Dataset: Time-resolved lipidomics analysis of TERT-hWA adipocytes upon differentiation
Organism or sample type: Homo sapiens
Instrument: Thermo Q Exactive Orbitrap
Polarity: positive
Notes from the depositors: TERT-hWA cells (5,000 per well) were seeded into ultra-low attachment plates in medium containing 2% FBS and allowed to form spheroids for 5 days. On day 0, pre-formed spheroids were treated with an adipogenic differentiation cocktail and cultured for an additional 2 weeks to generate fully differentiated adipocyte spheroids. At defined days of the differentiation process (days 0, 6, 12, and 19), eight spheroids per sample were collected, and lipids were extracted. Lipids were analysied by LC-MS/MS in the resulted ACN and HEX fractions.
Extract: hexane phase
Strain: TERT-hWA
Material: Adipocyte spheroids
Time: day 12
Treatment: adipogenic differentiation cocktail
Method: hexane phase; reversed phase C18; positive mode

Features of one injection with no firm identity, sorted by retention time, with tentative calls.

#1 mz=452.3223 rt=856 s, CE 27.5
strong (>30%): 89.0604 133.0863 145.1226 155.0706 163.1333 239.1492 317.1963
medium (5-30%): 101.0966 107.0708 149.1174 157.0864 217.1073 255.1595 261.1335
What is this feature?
Likely Bis[2-(2-butoxyethoxy)ethyl] hexandioate, CCCCOCCOCCOC(=O)CCCCC(=O)OCCOCCOCCCC (C22H42O8, [M+NH4]+). Estimated probability 0.72.
Chance of each structure for C22H42O8 [M+NH4]+: Bis[2-(2-butoxyethoxy)ethyl] hexandioate, CCCCOCCOCCOC(=O)CCCCC(=O)OCCOCCOCCCC (72%); other (28%)
Peak assignments: 89.0604 C4H9O2+; 101.0966 C6H13O+; 107.0708 C4H11O3+; 133.0863 C6H13O3+; 145.1226 C8H17O2+; 149.1174 C7H17O3+; 155.0706 C8H11O3+; 157.0864 C8H13O3+; 163.1333 C8H19O3+; 217.1073 C10H17O5+; 239.1492 C10H23O6+

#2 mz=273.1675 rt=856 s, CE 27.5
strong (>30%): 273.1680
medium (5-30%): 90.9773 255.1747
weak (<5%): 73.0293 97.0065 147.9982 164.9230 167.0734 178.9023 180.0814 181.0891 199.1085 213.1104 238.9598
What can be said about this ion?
Ion formula C12H26NaO5+; adduct and structure open. This ion alone may not settle the call.

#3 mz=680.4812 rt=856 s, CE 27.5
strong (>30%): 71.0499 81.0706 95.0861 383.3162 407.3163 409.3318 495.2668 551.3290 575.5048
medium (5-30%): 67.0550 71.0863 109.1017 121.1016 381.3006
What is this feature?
Ion formula C42H67NO4P+; adduct and structure open. This ion alone may not settle the call. Estimated probability 0.92. The spectrum may be mixed.
Peak assignments: 67.0550 C5H7+; 71.0499 C4H7O+; 71.0863 C5H11+; 81.0706 C6H9+; 95.0861 C7H11+; 109.1017 C8H13+; 121.1016 C9H13+; 495.2668 C30H40O4P+ (C12H27N lost); 551.3290 C34H48O4P+ (C8H19N lost)

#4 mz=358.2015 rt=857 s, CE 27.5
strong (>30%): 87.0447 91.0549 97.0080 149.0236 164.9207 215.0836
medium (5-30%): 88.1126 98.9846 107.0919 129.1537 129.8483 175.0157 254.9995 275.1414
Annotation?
Tentative composition C21H28NO4+. A better scan would help confirm this. Some main peaks are unassigned, so the spectrum may be mixed.

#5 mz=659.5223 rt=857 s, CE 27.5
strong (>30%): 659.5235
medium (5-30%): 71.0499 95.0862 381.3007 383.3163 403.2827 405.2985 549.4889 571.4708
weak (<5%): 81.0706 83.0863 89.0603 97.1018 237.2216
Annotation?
Tentative composition C39H72NaO6+.
Peak assignments: 71.0499 C4H7O+; 81.0706 C6H9+; 83.0863 C6H11+; 95.0862 C7H11+; 97.1018 C7H13+; 237.2216 C16H29O+; 403.2827 C23H40NaO4+; 405.2985 C23H42NaO4+; 571.4708 C35H64NaO4+ (C4H8O2 lost); 659.5235 C39H72NaO6+ precursor

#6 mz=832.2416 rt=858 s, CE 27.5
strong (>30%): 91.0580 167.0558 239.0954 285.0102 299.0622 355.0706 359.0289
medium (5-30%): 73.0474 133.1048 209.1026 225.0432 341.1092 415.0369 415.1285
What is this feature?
Reads as siloxane background ion. Estimated probability 0.95.

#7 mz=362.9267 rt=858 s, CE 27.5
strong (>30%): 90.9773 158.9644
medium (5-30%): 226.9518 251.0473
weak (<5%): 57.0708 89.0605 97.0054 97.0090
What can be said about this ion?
Probably not a sample metabolite as such: salt cluster ion, C5H5O10Na6+. Estimated probability 0.94.

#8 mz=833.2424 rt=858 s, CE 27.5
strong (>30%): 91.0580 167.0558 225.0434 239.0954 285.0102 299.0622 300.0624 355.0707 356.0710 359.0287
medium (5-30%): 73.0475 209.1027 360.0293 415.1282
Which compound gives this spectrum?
Reads as siloxane background ion. Estimated probability 0.95.

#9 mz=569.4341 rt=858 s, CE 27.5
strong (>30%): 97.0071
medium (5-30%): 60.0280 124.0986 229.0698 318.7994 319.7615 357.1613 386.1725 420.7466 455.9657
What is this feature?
Ion formula C35H62KO3+; adduct and structure open. This ion alone may not settle the call. Some main peaks are unassigned, so the spectrum may be mixed.

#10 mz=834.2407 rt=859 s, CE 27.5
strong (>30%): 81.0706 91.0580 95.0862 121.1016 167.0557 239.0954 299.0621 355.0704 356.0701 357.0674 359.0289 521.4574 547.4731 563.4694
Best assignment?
Small ions: 121.1016 C9H13+, 95.0862 C7H11+, 81.0706 C6H9+. Formula: undetermined. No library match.

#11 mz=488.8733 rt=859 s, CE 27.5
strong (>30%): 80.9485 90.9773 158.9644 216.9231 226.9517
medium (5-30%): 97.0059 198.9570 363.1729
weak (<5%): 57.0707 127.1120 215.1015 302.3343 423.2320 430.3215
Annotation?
Reads as inorganic or metal-containing ion. Estimated probability 0.80.

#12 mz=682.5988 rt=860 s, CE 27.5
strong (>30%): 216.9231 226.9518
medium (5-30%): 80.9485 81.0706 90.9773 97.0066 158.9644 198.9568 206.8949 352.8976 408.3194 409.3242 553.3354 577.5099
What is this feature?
Reads as inorganic or metal-containing ion. Estimated probability 0.80.

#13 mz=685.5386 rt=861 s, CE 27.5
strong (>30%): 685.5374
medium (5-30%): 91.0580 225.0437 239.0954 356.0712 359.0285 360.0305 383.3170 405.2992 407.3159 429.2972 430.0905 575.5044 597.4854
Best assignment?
Ion formula C41H74NaO6+; adduct and structure open.

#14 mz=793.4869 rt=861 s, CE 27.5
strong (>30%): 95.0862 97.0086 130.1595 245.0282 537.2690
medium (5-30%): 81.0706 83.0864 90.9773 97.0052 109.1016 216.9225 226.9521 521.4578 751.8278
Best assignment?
Small ions: 130.1595 C8H20N+, 109.1016 C8H13+, 95.0862 C7H11+, 83.0864 C6H11+, 81.0706 C6H9+. Formula: undetermined. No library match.

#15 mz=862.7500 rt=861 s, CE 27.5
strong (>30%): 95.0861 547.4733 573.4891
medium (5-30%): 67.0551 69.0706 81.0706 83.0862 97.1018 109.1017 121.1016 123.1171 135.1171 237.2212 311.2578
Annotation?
Tentative composition C53H100NO7+.
Peak assignments: 67.0551 C5H7+; 69.0706 C5H9+; 81.0706 C6H9+; 83.0862 C6H11+; 95.0861 C7H11+; 97.1018 C7H13+; 109.1017 C8H13+; 121.1016 C9H13+; 123.1171 C9H15+; 135.1171 C10H15+; 547.4733 C35H63O4+; 573.4891 C37H65O4+

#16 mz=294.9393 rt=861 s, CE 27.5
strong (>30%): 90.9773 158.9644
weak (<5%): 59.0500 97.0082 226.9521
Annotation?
Reads as inorganic or metal-containing ion. Estimated probability 0.80.

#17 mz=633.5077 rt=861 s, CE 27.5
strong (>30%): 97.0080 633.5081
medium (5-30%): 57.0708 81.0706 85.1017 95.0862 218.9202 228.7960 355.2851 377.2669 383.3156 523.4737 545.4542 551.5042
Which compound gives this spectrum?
Ion formula C37H70NaO6+; adduct and structure open. Likely class: Glycerolipids. Estimated probability 0.96.
Peak assignments: 57.0708 C4H9+; 81.0706 C6H9+; 85.1017 C6H13+; 95.0862 C7H11+; 355.2851 C21H39O4+; 377.2669 C21H38NaO4+; 383.3156 C21H44NaO4+; 545.4542 C33H62NaO4+ (C4H8O2 lost); 633.5081 C37H70NaO6+ precursor

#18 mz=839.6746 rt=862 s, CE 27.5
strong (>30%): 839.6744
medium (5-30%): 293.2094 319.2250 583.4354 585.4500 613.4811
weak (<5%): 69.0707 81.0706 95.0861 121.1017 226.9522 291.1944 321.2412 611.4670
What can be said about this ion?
Tentative composition C51H92NaO7+.
Peak assignments: 69.0707 C5H9+; 81.0706 C6H9+; 95.0861 C7H11+; 121.1017 C9H13+; 291.1944 C16H28NaO3+; 293.2094 C16H30NaO3+; 319.2250 C18H32NaO3+; 321.2412 C18H34NaO3+; 583.4354 C35H60NaO5+; 585.4500 C35H62NaO5+; 611.4670 C37H64NaO5+; 613.4811 C37H66NaO5+; 839.6744 C51H92NaO7+ precursor

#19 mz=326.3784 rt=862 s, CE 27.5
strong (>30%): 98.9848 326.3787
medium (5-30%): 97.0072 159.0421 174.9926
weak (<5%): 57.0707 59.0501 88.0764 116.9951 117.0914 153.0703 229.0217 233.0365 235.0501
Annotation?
Tentative composition C22H48N+. The call may need more than this one scan.

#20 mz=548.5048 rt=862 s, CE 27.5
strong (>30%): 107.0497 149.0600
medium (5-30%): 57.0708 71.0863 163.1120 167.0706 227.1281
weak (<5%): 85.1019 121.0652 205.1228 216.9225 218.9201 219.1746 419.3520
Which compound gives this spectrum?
Likely Irganox 1076, CCCCCCCCCCCCCCCCCCOC(=O)CCc1cc(C(C)(C)C)c(O)c(C(C)(C)C)c1 or a close isomer (C35H62O3, [M+NH4]+). Likely class: Fatty Acyls. Estimated probability 0.83.
Chance of each structure for C35H62O3 [M+NH4]+: Irganox 1076, CCCCCCCCCCCCCCCCCCOC(=O)CCc1cc(C(C)(C)C)c(O)c(C(C)(C)C)c1 (83%); other (17%)
Peak assignments: 57.0708 C4H9+; 71.0863 C5H11+; 85.1019 C6H13+; 107.0497 C7H7O+; 149.0600 C9H9O2+; 163.1120 C11H15O+; 167.0706 C9H11O3+; 205.1228 C13H17O2+

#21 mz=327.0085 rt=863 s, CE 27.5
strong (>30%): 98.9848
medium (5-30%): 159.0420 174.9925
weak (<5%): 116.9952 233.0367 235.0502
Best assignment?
Tentative composition C9H19Cl3O4P+.

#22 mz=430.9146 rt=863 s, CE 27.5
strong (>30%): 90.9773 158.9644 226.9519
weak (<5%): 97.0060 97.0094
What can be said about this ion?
Probably not a sample metabolite as such: salt cluster ion, C6H6O12Na7+. Estimated probability 0.84.

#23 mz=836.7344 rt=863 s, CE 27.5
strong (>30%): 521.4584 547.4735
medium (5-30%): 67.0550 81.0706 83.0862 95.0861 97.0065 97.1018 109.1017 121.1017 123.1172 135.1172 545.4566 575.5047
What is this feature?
C51H98NO7+; most likely C51H94O7 as [M+NH4]+. No structure assigned. Likely class: Glycerolipids. Estimated probability 0.80.
Peak assignments: 67.0550 C5H7+; 81.0706 C6H9+; 83.0862 C6H11+; 95.0861 C7H11+; 97.1018 C7H13+; 109.1017 C8H13+; 121.1017 C9H13+; 123.1172 C9H15+; 135.1172 C10H15+; 521.4584 C33H61O4+; 547.4735 C35H63O4+; 575.5047 C37H67O4+

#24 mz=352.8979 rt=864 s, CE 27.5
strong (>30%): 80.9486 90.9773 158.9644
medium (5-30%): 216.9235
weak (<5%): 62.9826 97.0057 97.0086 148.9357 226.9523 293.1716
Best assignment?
Reads as inorganic or metal-containing ion. Estimated probability 0.80.

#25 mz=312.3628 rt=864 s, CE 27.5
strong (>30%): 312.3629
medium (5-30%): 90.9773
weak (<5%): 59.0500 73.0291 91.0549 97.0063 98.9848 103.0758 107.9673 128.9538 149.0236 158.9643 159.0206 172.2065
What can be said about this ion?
Tentative composition C21H46N+. The call may need more than this one scan.

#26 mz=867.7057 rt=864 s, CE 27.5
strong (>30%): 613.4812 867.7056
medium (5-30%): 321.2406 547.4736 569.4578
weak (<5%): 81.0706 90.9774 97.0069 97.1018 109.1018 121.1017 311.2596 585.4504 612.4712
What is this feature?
Tentative composition C53H96NaO7+.
Peak assignments: 81.0706 C6H9+; 97.1018 C7H13+; 109.1018 C8H13+; 121.1017 C9H13+; 311.2596 C19H35O3+; 321.2406 C18H34NaO3+; 585.4504 C35H62NaO5+; 613.4812 C37H66NaO5+; 867.7056 C53H96NaO7+ precursor

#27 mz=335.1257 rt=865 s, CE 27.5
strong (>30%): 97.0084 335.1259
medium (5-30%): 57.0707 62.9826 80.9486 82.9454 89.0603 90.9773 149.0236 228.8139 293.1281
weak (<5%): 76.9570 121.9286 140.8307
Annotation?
Ion formula C19H20NaO4+; adduct and structure open. This ion alone may not settle the call.

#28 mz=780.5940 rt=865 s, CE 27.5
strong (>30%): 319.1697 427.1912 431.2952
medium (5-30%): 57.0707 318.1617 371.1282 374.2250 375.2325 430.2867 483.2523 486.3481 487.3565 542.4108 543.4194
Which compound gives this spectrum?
Small ions: 57.0707 C4H9+. Formula: undetermined. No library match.

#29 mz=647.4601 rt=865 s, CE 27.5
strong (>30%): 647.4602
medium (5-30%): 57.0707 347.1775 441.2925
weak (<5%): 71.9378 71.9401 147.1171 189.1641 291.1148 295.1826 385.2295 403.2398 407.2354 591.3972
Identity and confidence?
[M+H]+ of C42H63O3P; best candidate, uncertain: Irgafos 168, CC(C)(C)c1ccc(OP(Oc2ccc(C(C)(C)C)cc2C(C)(C)C)Oc2ccc(C(C)(C)C)cc2C(C)(C)C)c(C(C)(C)C)c1. Likely class: Benzene and substituted derivatives. Estimated probability 0.61.
Chance of each structure for C42H63O3P [M+H]+: Irgafos 168, CC(C)(C)c1ccc(OP(Oc2ccc(C(C)(C)C)cc2C(C)(C)C)Oc2ccc(C(C)(C)C)cc2C(C)(C)C)c(C(C)(C)C)c1 (61%); tris(3,5-ditert-butylphenyl) phosphite, CC(C)(C)c1cc(OP(Oc2cc(C(C)(C)C)cc(C(C)(C)C)c2)Oc2cc(C(C)(C)C)cc(C(C)(C)C)c2)cc(C(C)(C)C)c1 (7%); other (32%)
Peak assignments: 57.0707 C4H9+; 147.1171 C11H15+; 189.1641 C14H21+; 291.1148 C16H20O3P+; 347.1775 C20H28O3P+; 591.3972 C38H56O3P+ (C4H8 lost); 647.4602 C42H64O3P+ precursor
